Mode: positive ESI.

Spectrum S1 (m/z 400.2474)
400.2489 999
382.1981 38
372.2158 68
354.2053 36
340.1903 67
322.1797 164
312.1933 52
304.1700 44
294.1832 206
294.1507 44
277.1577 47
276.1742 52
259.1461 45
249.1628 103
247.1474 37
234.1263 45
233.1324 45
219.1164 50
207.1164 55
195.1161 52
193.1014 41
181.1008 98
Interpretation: Losses from the precursor: C2H4 to 372.2158, C2H6O to 354.2053. Formula: undetermined. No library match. Observed at 2.2 min.

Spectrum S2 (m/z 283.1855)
283.1856 999 C11H27N2O6+ (precursor)
162.1119 947 C7H16NO3+ (*CCCNC(CO)(CO)CO)
144.1012 174 C7H14NO2+ (C4H13NO4 lost)
70.0655 308 C4H8N+
Interpretation: Likely Bis-tris propane, OCC(CO)(CO)NCCCNC(CO)(CO)CO (C11H26N2O6, [M+H]+). Confidence 0.73. Observed at 2.2 min.
Possible structures for C11H26N2O6 [M+H]+ (probability): Bis-tris propane, OCC(CO)(CO)NCCCNC(CO)(CO)CO: 0.73; none of these: 0.27

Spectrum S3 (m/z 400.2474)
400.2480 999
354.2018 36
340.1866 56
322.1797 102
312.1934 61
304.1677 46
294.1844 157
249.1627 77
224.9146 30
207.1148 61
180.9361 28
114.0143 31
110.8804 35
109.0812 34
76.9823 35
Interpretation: Ion formula probably C24H34NO4+. Observed at 2.2 min.

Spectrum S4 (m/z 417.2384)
417.2369 198 C23H33N2O5+ (precursor)
399.2269 999 C23H31N2O4+ (H2O lost)
381.2168 240 C23H29N2O3+ (2 H2O lost)
356.2209 106 C22H30NO3+ (CH3NO2 lost)
339.2055 48 C21H27N2O2+ (C2H6O3 lost)
322.1793 50 C21H24NO2+ (C2H9NO3 lost)
321.1955 38
294.1857 44 C20H24NO+ (C3H9NO4 lost)
278.1903 42 C20H24N+ (C3H9NO5 lost)
261.1636 59 C20H21+ (C3H12N2O5 lost)
Interpretation: Likely formula C23H32N2O5 ([M+H]+, ion C23H33N2O5+). Confidence 0.87. Observed at 2.3 min.

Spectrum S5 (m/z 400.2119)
400.2086 999 C23H30NO5+ (precursor)
372.2148 122 C22H30NO4+ (CO lost)
340.1913 97 C21H26NO3+ (C2H4O2 lost)
322.1794 272 C21H24NO2+ (C2H6O3 lost)
312.1964 140 C20H26NO2+ (C3H4O3 lost)
294.1851 220 C20H24NO+ (C3H6O4 lost)
256.9338 81
249.1620 150
207.1163 132 C16H15+ (C7H15NO5 lost)
201.9896 88
193.1007 131 C15H13+
182.0394 74
181.1012 170 C14H13+
103.0470 73
Interpretation: Ion formula probably C23H30NO5+. Confidence 0.58. Observed at 2.3 min.
Possible structures for C23H29NO5 [M+H]+ (probability): Sczukinine, C=C1C2CC3C4(CC(=O)C5C6(C)CC(OC(C)=O)CC53C(C4C2=O)N(C)C6)C1O: 0.04; COC(=O)C1=C(CCO)C2=C(O)CCC3CN4CC(C)C5CC4C3(C)C2=C1C5=O: 0.03; C=C1C2CC3C4(CC(=O)C5C6(C)CC(O)CC53C(C4C2=O)N(C)C6)C1OC(C)=O (in silico): 0.03; none of these: 0.90

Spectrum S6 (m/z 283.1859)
283.1851 999 C11H27N2O6+ (precursor)
241.8907 45
180.9837 56
162.1119 864 C7H16NO3+ (*CCCNC(CO)(CO)CO)
144.1013 130 C7H14NO2+ (C4H13NO4 lost)
115.9258 39
84.9596 53
70.0655 223 C4H8N+
65.0678 42
Interpretation: Likely Bis-tris propane, OCC(CO)(CO)NCCCNC(CO)(CO)CO (C11H26N2O6, [M+H]+). Confidence 0.72. Observed at 2.3 min.
Possible structures for C11H26N2O6 [M+H]+ (probability): Bis-tris propane, OCC(CO)(CO)NCCCNC(CO)(CO)CO: 0.72; none of these: 0.28

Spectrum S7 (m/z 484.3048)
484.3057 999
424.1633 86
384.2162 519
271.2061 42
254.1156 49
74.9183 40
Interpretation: Tentative formulas, best first: C29H42NO5+ (score 0.19, explains 70%). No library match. Observed at 2.3 min.

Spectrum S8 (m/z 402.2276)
402.2262 999 C23H32NO5+ (precursor)
384.2532 493
384.2142 279
366.2050 86 C23H28NO3+ (2 H2O lost)
324.1957 252 C21H26NO2+ (C2H6O3 lost)
306.1846 209 C21H24NO+ (C2H8O4 lost)
296.2002 80 C20H26NO+ (C3H6O4 lost)
261.1633 147 C20H21+ (C3H11NO5 lost)
235.1481 70 C18H19+ (C5H13NO5 lost)
221.1332 53 C17H17+ (C6H15NO5 lost)
220.1245 52 C17H16+•
219.1162 91 C17H15+ (C6H17NO5 lost)
205.1016 53 C16H13+ (C7H19NO5 lost)
193.1009 62 C15H13+
181.1010 57 C14H13+
169.1007 64 C13H13+
145.1007 85 C11H13+
143.0852 51 C11H11+
131.0856 52 C10H11+
110.0598 57 C6H8NO+
105.0696 62 C8H9+
91.0543 52 C7H7+
Interpretation: Likely formula C23H31NO5 ([M+H]+, ion C23H32NO5+). Confidence 0.97. Observed at 2.3 min.

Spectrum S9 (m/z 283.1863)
283.1859 905 C11H27N2O6+ (precursor)
162.1121 999 C7H16NO3+ (*CCCNC(CO)(CO)CO)
144.1016 149 C7H14NO2+ (C4H13NO4 lost)
142.0828 45
134.0813 62 C5H12NO3+ (*CNC(CO)(CO)CO)
125.0978 50
84.9602 69
70.0656 177 C4H8N+
Interpretation: Likely Bis-tris propane, OCC(CO)(CO)NCCCNC(CO)(CO)CO (C11H26N2O6, [M+H]+). Class: Organonitrogen compounds. Confidence 0.72. Observed at 2.3 min.
Possible structures for C11H26N2O6 [M+H]+ (probability): Bis-tris propane, OCC(CO)(CO)NCCCNC(CO)(CO)CO: 0.72; none of these: 0.28

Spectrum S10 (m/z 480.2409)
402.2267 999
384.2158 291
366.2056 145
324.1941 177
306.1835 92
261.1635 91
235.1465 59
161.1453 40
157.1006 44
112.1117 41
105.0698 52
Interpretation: Low-mass fragments fit 105.0698 C8H9+. Tentative formulas, best first: C25H38NO6S+ (score 0.30, explains 95%). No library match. Observed at 2.4 min.

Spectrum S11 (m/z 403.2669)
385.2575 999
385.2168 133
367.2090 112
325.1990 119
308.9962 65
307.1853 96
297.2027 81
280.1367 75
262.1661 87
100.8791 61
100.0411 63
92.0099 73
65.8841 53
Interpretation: Composition C24H36NO4+; not identified further. The selected precursor is its M+1 isotope peak. Observed at 2.4 min.

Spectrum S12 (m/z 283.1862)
283.1853 833 C11H27N2O6+ (precursor)
268.0336 135
253.0104 92
162.1120 999 C7H16NO3+ (*CCCNC(CO)(CO)CO)
144.1017 132 C7H14NO2+ (C4H13NO4 lost)
92.0108 48
70.0657 249 C4H8N+
Interpretation: Likely Bis-tris propane, OCC(CO)(CO)NCCCNC(CO)(CO)CO (C11H26N2O6, [M+H]+). Class: Organonitrogen compounds. Confidence 0.72. Observed at 2.4 min.
Possible structures for C11H26N2O6 [M+H]+ (probability): Bis-tris propane, OCC(CO)(CO)NCCCNC(CO)(CO)CO: 0.72; none of these: 0.28

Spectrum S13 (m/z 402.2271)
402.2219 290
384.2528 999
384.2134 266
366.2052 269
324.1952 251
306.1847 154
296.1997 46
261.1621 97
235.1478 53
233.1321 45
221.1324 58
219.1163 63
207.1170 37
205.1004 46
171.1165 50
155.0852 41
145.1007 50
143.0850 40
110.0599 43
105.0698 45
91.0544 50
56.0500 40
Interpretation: Likely formula C23H31NO5 ([M+H]+, ion C23H32NO5+). Observed at 2.4 min.

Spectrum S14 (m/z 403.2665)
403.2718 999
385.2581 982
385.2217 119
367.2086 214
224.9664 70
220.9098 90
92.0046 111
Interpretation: Composition C24H36NO4+; not identified further. The selected precursor is its M+1 isotope peak. Observed at 2.4 min.

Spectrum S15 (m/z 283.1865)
283.1859 999 C11H27N2O6+ (precursor)
162.1122 917 C7H16NO3+ (*CCCNC(CO)(CO)CO)
144.1013 207 C7H14NO2+ (C4H13NO4 lost)
70.0656 290 C4H8N+
58.0658 52 C3H8N+
Interpretation: Likely Bis-tris propane, OCC(CO)(CO)NCCCNC(CO)(CO)CO (C11H26N2O6, [M+H]+). Class: Organonitrogen compounds. Confidence 0.73. Observed at 2.4 min.
Possible structures for C11H26N2O6 [M+H]+ (probability): Bis-tris propane, OCC(CO)(CO)NCCCNC(CO)(CO)CO: 0.73; none of these: 0.27

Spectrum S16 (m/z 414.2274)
414.2263 999 C24H32NO5+ (precursor)
372.2173 752 C22H30NO4+ (C2H2O lost)
354.2081 105 C22H28NO3+ (C2H4O2 lost)
336.1965 74 C22H26NO2+ (C2H6O3 lost)
312.1947 108 C20H26NO2+ (C4H6O3 lost)
294.1848 215 C20H24NO+ (C4H8O4 lost)
276.1758 63 C20H22N+ (C4H10O5 lost)
249.1634 64 C19H21+ (C5H11NO5 lost)
238.2613 59
58.0681 47
Interpretation: Likely formula C24H31NO5 ([M+H]+, ion C24H32NO5+). Confidence 0.80. Observed at 2.5 min.

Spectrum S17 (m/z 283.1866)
283.1857 999 C11H27N2O6+ (precursor)
217.0736 48
162.1120 933 C7H16NO3+ (*CCCNC(CO)(CO)CO)
144.1012 164 C7H14NO2+ (C4H13NO4 lost)
128.8251 46
84.9597 55
70.0655 240 C4H8N+
Interpretation: Likely Bis-tris propane, OCC(CO)(CO)NCCCNC(CO)(CO)CO (C11H26N2O6, [M+H]+). Confidence 0.73. Observed at 2.5 min.
Possible structures for C11H26N2O6 [M+H]+ (probability): Bis-tris propane, OCC(CO)(CO)NCCCNC(CO)(CO)CO: 0.73; none of these: 0.27

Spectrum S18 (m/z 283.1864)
283.1860 999 C11H27N2O6+ (precursor)
260.9105 41
251.2585 40
162.1123 853 C7H16NO3+ (*CCCNC(CO)(CO)CO)
149.9597 40
144.1018 131 C7H14NO2+ (C4H13NO4 lost)
118.9124 39
92.9647 35
92.0047 70
84.9599 46
70.0656 216 C4H8N+
Interpretation: Likely Bis-tris propane, OCC(CO)(CO)NCCCNC(CO)(CO)CO (C11H26N2O6, [M+H]+). Confidence 0.71. Observed at 2.5 min.
Possible structures for C11H26N2O6 [M+H]+ (probability): Bis-tris propane, OCC(CO)(CO)NCCCNC(CO)(CO)CO: 0.71; none of these: 0.29

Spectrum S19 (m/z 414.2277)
414.2261 999 C24H32NO5+ (precursor)
397.9991 46
372.2164 759 C22H30NO4+ (C2H2O lost)
354.2045 117 C22H28NO3+ (C2H4O2 lost)
312.1959 69 C20H26NO2+ (C4H6O3 lost)
294.1852 115 C20H24NO+ (C4H8O4 lost)
277.2213 47
276.1739 65 C20H22N+ (C4H10O5 lost)
261.3103 46
83.8736 43
Interpretation: Likely formula C24H31NO5 ([M+H]+, ion C24H32NO5+). Confidence 0.79. Observed at 2.5 min.

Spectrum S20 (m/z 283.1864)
283.1859 999 C11H27N2O6+ (precursor)
208.1046 50
162.1120 922 C7H16NO3+ (*CCCNC(CO)(CO)CO)
144.1017 180 C7H14NO2+ (C4H13NO4 lost)
70.0656 221 C4H8N+
50.9582 38
Interpretation: Likely Bis-tris propane, OCC(CO)(CO)NCCCNC(CO)(CO)CO (C11H26N2O6, [M+H]+). Class: Organonitrogen compounds. Confidence 0.73. Observed at 2.6 min.
Possible structures for C11H26N2O6 [M+H]+ (probability): Bis-tris propane, OCC(CO)(CO)NCCCNC(CO)(CO)CO: 0.73; none of these: 0.27

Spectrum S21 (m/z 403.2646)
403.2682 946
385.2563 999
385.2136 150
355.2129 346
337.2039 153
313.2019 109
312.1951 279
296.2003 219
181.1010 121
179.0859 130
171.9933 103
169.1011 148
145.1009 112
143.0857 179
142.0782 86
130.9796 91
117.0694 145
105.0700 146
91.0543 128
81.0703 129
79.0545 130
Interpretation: Low-mass fragments fit 169.1011 C13H13+, 145.1009 C11H13+, 143.0857 C11H11+, 117.0694 C9H9+, 105.0700 C8H9+, 91.0543 C7H7+, 81.0703 C6H9+, 79.0545 C6H7+. Formula: undetermined. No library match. Observed at 2.6 min.

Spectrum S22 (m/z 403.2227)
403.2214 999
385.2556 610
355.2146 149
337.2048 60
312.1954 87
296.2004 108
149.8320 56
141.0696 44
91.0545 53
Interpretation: Low-mass fragments fit 141.0696 C11H9+, 91.0545 C7H7+. Formula: undetermined. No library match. Observed at 2.6 min.

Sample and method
Acquired on: LTQ Orbitrap
Study design: A set of pure natural compounds isolated from various plant species by a company, run as standards for MS/MS spectral library building. No experimental comparison is designed.
Preparation in this study: Pure compounds analysed by LC-MS/MS on an LTQ Orbitrap in positive ion mode.
Material: pure plant-isolated natural compound
Run type: standard
Method: LTQ Orbitrap, positive mode
Study: MSMS-Chooser-[PF078-Stds-01]
Keywords: Natural produtcs, Plant isolated compounds, Pure compounds
Repository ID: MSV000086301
